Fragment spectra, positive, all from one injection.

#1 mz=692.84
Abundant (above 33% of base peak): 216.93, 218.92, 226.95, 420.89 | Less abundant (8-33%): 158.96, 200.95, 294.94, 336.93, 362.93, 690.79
Reads as inorganic or metal-containing ion. Estimated probability 0.65. Observed at 783 s.

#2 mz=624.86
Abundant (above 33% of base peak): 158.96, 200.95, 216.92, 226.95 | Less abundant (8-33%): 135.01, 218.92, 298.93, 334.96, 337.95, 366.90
Reads as inorganic or metal-containing ion. Estimated probability 0.65. Observed at 785 s.

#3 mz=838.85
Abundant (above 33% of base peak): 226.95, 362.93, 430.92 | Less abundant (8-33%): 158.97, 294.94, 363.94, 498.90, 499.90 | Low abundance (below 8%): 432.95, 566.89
Likely salt cluster ion: C12H8O20F6Na11+. This scan alone may not settle the call. Estimated probability 0.88. Observed at 786 s.

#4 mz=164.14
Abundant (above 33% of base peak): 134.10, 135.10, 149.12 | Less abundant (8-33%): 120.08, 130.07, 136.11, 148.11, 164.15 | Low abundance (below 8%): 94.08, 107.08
Likely formula C11H17N ([M+H]+, ion C11H18N+). Observed at 786 s.

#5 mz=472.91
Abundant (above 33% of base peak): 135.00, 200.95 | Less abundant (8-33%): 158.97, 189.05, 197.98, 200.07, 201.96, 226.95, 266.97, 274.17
Reads as inorganic or metal-containing ion. Estimated probability 0.65. Observed at 786 s.

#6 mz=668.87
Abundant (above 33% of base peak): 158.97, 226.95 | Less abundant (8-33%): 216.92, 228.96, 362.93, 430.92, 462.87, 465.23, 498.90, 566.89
Reads as inorganic or metal-containing ion. Estimated probability 0.65. Observed at 786 s.

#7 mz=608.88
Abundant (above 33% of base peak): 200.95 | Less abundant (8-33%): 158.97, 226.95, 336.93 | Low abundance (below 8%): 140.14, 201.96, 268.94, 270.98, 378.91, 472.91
Reads as inorganic or metal-containing ion. Estimated probability 0.65. Observed at 787 s.

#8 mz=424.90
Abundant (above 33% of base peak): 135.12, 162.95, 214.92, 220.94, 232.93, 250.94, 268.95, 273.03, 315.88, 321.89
Reads as inorganic or metal-containing ion. Estimated probability 0.65. Observed at 794 s.

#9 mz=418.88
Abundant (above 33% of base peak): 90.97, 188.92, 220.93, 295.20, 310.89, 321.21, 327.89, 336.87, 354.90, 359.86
Reads as inorganic or metal-containing ion. Estimated probability 0.65. Observed at 795 s.

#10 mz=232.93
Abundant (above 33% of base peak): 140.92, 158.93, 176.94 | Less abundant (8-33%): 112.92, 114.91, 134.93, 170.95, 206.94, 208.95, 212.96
Reads as inorganic or metal-containing ion. Estimated probability 0.65. Observed at 796 s.

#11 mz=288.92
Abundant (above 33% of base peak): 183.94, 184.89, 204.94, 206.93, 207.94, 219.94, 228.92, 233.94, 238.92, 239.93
Reads as inorganic or metal-containing ion. Estimated probability 0.65. Observed at 797 s.

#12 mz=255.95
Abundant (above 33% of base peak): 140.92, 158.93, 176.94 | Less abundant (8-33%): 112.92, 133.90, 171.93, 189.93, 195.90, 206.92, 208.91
Reads as inorganic or metal-containing ion. Estimated probability 0.65. Observed at 798 s.

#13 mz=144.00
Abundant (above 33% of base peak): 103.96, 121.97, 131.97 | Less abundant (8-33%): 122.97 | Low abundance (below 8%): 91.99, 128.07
Reads as inorganic or metal-containing ion. Estimated probability 0.80. Observed at 798 s.

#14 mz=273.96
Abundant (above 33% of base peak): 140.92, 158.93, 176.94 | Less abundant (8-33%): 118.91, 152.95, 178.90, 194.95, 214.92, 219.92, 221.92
Reads as inorganic or metal-containing ion. Estimated probability 0.65. Observed at 799 s.

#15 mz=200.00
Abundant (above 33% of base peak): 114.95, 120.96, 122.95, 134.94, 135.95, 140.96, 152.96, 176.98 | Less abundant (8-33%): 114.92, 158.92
Reads as inorganic or metal-containing ion. Estimated probability 0.65. Observed at 800 s.

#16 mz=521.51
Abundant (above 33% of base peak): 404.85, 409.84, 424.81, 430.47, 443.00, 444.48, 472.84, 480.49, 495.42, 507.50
Reads as inorganic or metal-containing ion. Estimated probability 0.65. Observed at 800 s.

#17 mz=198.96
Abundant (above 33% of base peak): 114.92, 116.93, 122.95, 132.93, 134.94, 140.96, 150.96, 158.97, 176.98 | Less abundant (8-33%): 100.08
Reads as inorganic or metal-containing ion. Estimated probability 0.65. Observed at 801 s.

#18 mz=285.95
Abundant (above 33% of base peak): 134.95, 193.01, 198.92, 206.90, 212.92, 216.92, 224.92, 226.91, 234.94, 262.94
Reads as inorganic or metal-containing ion. Estimated probability 0.65. Observed at 803 s.

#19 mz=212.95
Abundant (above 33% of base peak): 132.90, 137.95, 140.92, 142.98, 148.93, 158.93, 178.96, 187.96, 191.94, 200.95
Reads as inorganic or metal-containing ion. Estimated probability 0.65. Observed at 803 s.

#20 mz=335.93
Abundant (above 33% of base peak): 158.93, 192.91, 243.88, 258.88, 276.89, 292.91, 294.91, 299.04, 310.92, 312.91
Reads as inorganic or metal-containing ion. Estimated probability 0.65. Observed at 804 s.

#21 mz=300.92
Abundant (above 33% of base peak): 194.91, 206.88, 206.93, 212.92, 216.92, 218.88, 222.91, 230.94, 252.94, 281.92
Reads as inorganic or metal-containing ion. Estimated probability 0.65. Observed at 805 s.

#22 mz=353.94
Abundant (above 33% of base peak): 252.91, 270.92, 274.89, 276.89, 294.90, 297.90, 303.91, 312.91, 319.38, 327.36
Reads as inorganic or metal-containing ion. Estimated probability 0.65. Observed at 807 s.

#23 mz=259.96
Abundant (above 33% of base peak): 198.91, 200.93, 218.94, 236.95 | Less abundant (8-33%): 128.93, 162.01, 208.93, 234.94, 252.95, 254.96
Reads as inorganic or metal-containing ion. Estimated probability 0.65. Observed at 810 s.

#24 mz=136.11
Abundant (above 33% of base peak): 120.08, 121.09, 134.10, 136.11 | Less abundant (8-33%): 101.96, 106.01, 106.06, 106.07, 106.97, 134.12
The ion is C9H14N+. Observed at 812 s.

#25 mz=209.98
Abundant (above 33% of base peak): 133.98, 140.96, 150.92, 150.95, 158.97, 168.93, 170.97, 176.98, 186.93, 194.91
Reads as inorganic or metal-containing ion. Estimated probability 0.65. Observed at 814 s.

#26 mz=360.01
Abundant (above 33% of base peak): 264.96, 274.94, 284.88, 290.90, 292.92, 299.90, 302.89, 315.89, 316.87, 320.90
Reads as inorganic or metal-containing ion. Estimated probability 0.65. Observed at 814 s.

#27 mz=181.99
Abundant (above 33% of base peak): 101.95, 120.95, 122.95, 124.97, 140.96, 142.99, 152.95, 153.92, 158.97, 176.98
Reads as inorganic or metal-containing ion. Estimated probability 0.65. Observed at 815 s.

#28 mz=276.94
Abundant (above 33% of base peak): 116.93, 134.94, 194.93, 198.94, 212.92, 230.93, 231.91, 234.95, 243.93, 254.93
Reads as inorganic or metal-containing ion. Estimated probability 0.65. Observed at 815 s.

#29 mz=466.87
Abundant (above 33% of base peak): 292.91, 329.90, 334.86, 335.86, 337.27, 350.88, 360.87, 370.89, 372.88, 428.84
Reads as inorganic or metal-containing ion. Estimated probability 0.65. Observed at 820 s.

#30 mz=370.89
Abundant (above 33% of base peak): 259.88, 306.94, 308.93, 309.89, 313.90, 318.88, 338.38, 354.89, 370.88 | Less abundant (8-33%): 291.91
Reads as inorganic or metal-containing ion. Estimated probability 0.65. Observed at 824 s.

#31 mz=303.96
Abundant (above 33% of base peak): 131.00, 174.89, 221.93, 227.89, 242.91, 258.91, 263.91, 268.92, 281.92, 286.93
Reads as inorganic or metal-containing ion. Estimated probability 0.65. Observed at 824 s.

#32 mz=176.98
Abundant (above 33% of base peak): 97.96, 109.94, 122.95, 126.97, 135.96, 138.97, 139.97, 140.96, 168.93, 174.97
Reads as inorganic or metal-containing ion. Estimated probability 0.65. Observed at 825 s.

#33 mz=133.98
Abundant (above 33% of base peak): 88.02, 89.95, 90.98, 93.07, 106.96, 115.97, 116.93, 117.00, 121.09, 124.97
Reads as inorganic or metal-containing ion. Estimated probability 0.65. Observed at 826 s.

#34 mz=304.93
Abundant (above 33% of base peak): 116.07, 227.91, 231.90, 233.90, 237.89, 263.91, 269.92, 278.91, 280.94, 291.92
Reads as inorganic or metal-containing ion. Estimated probability 0.65. Observed at 827 s.

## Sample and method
Species: Homo sapiens
Mass spectrometer: maXis
Sample: method: Bruker maXis qTOF, positive mode, LC-MS/MS; clinical group: cystic fibrosis; material: sputum; extract: ethyl acetate then methanol
Dataset: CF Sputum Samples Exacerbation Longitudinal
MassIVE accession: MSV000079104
